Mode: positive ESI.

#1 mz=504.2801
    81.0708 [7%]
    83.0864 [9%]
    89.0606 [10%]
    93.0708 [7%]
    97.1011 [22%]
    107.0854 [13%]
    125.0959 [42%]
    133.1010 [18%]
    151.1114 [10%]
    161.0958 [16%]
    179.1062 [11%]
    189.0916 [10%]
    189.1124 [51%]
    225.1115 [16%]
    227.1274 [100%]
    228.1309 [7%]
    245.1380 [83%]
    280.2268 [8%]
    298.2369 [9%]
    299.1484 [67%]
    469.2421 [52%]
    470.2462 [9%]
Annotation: Best ion formula, uncertain: C24H42NO10+. Retention time: 5.0 min.
Annotated peaks: 83.0864 C6H11+; 89.0606 C4H9O2+; 93.0708 C7H9+; 97.1011 C7H13+; 107.0854 C8H11+; 125.0959 C8H13O+; 133.1010 C10H13+; 151.1114 C10H15O+; 161.0958 C11H13O+; 179.1062 C11H15O2+; 189.0916 C12H13O2+; 189.1124 C9H17O4+; 225.1115 C12H17O4+; 227.1274 C12H19O4+; 245.1380 C12H21O5+; 280.2268 C17H30NO2+; 298.2369 C17H32NO3+; 299.1484 C15H23O6+; 469.2421 C24H37O9+ (H2O + NH3 lost)

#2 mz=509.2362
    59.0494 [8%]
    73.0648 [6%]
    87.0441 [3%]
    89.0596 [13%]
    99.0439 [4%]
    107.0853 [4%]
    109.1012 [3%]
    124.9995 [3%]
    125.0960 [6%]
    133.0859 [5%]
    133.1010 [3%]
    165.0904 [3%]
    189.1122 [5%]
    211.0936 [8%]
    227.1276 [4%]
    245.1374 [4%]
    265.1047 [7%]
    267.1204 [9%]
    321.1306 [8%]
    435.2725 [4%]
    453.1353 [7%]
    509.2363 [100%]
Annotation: Low-mass fragments fit 133.1010 C10H13+, 133.0859 C6H13O3+, 125.0960 C8H13O+, 109.1012 C8H13+, 107.0853 C8H11+, 99.0439 C5H7O2+, 89.0596 C4H9O2+, 87.0441 C4H7O2+, 73.0648 C4H9O+, 59.0494 C3H7O+. Often a marker: 133.0859 (polyethylene glycol unit), 89.0596 (polyethylene glycol unit); isomers are possible. Tentative formulas, best first: C24H38NaO10+, score 0.09. Retention time: 5.0 min.

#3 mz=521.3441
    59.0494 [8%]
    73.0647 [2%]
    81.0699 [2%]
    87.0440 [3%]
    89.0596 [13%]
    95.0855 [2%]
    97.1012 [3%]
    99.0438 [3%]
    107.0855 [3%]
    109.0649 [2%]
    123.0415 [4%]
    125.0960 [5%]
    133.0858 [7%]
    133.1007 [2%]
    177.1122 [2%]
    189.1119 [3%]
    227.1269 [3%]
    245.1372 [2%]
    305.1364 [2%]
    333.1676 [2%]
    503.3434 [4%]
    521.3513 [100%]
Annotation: Low-mass fragments fit 133.1007 C10H13+, 133.0858 C6H13O3+, 125.0960 C8H13O+, 109.0649 C7H9O+, 107.0855 C8H11+, 99.0438 C5H7O2+, 97.1012 C7H13+, 95.0855 C7H11+, 89.0596 C4H9O2+, 87.0440 C4H7O2+, 81.0699 C6H9+, 73.0647 C4H9O+, 59.0494 C3H7O+. Often a marker: 133.0858 (polyethylene glycol unit), 89.0596 (polyethylene glycol unit); isomers are possible. Tentative formulas, best first: C28H50NaO7+, score 0.11. Retention time: 5.0 min.

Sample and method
Source given for the study: built environment
MS platform: Q Exactive
Preparation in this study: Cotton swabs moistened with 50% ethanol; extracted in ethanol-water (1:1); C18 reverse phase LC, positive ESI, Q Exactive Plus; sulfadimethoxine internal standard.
Surface location: floor_addIfOfficeOrLab
Method: C18 positive ESI Q Exactive Plus
Material: vinyl surface swab
Extract: 50% ethanol
Setting: office building
Project: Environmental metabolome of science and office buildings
